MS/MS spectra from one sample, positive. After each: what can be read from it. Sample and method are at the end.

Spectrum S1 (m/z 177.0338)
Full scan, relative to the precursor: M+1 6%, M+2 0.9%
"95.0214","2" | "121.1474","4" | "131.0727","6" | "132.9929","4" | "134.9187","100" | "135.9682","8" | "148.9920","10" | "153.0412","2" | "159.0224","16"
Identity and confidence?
Likely inorganic or metal-containing ion. A better scan would help confirm this. Retention time: 943 s. Collision energy 35.

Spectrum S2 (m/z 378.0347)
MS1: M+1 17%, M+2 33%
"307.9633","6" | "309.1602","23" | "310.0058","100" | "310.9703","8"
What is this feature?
Likely inorganic or metal-containing ion. A better scan would help confirm this. Retention time: 944 s. Collision energy 35.

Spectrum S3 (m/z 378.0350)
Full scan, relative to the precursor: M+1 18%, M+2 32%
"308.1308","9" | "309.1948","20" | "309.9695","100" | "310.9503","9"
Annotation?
Likely inorganic or metal-containing ion. A better scan would help confirm this. Retention time: 946 s. Collision energy 35.

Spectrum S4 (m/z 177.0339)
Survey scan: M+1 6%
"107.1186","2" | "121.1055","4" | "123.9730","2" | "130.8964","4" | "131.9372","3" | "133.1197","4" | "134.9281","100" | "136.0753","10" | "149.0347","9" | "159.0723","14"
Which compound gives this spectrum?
Likely inorganic or metal-containing ion. A better scan would help confirm this. Retention time: 947 s. Collision energy 35.

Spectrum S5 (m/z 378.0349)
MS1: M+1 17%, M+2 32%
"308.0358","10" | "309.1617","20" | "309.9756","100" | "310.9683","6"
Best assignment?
Likely inorganic or metal-containing ion. A better scan would help confirm this. Retention time: 948 s. Collision energy 35.

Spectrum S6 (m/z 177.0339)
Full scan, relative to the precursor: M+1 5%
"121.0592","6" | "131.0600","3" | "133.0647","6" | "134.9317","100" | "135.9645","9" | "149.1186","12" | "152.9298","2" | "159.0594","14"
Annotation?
Likely inorganic or metal-containing ion. Retention time: 949 s. Collision energy 35.

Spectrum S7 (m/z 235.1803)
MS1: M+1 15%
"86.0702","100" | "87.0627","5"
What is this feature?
Ion formula probably C14H23N2O+. Much of the strong signal is not assigned to this ion. Retention time: 951 s. Collision energy 35.

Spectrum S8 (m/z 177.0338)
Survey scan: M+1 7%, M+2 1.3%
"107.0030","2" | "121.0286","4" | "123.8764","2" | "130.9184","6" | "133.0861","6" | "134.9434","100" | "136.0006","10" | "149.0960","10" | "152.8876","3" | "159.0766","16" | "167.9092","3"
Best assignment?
Likely inorganic or metal-containing ion. A better scan would help confirm this. Retention time: 951 s. Collision energy 35.

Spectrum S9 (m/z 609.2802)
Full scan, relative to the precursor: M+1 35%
"174.1079","3" | "195.1092","15" | "196.0752","6" "C13H10NO+" | "224.1334","3" | "236.1640","7" "C14H22NO2+" | "237.2808","5" | "337.3398","2" | "349.2558","2" | "365.2382","7" | "366.2357","13" | "368.2387","6" "C27H30N+" | "369.1794","9" "C21H25N2O4+" | "397.2230","60" "C21H33O7+" | "398.2474","100" "C28H32NO+" | "435.3187","2" | "436.2411","9" | "437.2457","12" | "448.2135","58" "C27H30NO5+" | "449.2293","91" | "478.0231","2" | "577.3002","4" | "578.3317","33" | "581.1816","2" | "592.4200","3" | "593.3784","3"
Identity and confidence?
[M+H]+ of C33H40N2O9; best candidate, uncertain: Reserpine, COC(=O)C1C2CC3c4[nH]c5cc(OC)ccc5c4CCN3CC2CC(OC(=O)c2cc(OC)c(OC)c(OC)c2)C1OC. A better scan would help confirm this. Retention time: 953 s. Collision energy 35.
Chance of each structure for C33H40N2O9 [M+H]+: 0.52 Reserpine, COC(=O)C1C2CC3c4[nH]c5cc(OC)ccc5c4CCN3CC2CC(OC(=O)c2cc(OC)c(OC)c(OC)c2)C1OC; 0.19 Methoserpidine, COC(=O)C1C2CC3c4[nH]c5ccc(OC)cc5c4CCN3CC2CC(OC(=O)c2cc(OC)c(OC)c(OC)c2)C1OC; 0.04 COC(=O)C1C2CC3C4N=c5cc(OC)ccc5=C4CCN3CC2CC(OC(=O)c2cc(OC)c(OC)c(OC)c2)C1OC; 0.25 something else

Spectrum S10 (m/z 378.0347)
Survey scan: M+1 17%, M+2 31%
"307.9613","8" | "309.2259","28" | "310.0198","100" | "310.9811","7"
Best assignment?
Likely inorganic or metal-containing ion. A better scan would help confirm this. Retention time: 954 s. Collision energy 35.

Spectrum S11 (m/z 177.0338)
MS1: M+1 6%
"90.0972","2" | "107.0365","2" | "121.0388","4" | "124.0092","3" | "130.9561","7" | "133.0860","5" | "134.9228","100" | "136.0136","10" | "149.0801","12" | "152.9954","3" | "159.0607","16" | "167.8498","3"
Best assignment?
Likely inorganic or metal-containing ion. A better scan would help confirm this. Retention time: 955 s. Collision energy 35.

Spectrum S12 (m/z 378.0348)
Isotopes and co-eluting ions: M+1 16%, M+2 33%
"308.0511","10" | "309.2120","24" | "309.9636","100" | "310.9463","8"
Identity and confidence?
Likely inorganic or metal-containing ion. A better scan would help confirm this. Retention time: 956 s. Collision energy 35.

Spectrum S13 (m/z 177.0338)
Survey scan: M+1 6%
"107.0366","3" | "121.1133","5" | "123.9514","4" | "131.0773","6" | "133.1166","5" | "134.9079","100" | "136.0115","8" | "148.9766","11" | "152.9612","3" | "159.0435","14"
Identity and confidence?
Likely inorganic or metal-containing ion. A better scan would help confirm this. Retention time: 956 s. Collision energy 35.

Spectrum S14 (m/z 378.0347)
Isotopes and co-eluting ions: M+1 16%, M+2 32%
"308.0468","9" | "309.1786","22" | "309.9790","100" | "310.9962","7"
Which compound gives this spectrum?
Likely inorganic or metal-containing ion. A better scan would help confirm this. Retention time: 958 s. Collision energy 35.

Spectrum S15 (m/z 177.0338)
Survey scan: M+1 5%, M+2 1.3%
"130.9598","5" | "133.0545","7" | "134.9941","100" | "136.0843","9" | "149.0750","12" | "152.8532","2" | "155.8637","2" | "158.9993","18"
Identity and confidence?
Likely inorganic or metal-containing ion. A better scan would help confirm this. Retention time: 958 s. Collision energy 35.

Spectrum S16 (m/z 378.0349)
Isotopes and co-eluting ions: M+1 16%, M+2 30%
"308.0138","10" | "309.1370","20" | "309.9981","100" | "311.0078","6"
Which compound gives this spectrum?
Likely inorganic or metal-containing ion. A better scan would help confirm this. Retention time: 959 s. Collision energy 35.

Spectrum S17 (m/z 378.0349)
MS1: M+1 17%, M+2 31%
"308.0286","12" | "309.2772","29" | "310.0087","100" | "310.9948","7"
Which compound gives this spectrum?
Likely inorganic or metal-containing ion. A better scan would help confirm this. Retention time: 961 s. Collision energy 35.

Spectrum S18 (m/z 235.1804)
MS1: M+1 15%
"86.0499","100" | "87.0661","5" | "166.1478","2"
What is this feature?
Ion formula probably C14H23N2O+. Much of the strong signal is not assigned to this ion. Retention time: 962 s. Collision energy 35.

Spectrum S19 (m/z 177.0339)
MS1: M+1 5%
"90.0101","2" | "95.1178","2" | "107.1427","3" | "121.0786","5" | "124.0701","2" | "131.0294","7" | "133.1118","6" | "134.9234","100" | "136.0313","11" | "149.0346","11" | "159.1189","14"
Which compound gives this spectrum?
Likely inorganic or metal-containing ion. A better scan would help confirm this. Retention time: 962 s. Collision energy 35.

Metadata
Listed for the study as a whole: Jatropha curcas, blank sample
Mass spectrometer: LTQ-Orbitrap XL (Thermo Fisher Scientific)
Sample: isolate: KDRI2022_SE15_JC0003; organism: Jatropha curcas; tissue: fruit
Project: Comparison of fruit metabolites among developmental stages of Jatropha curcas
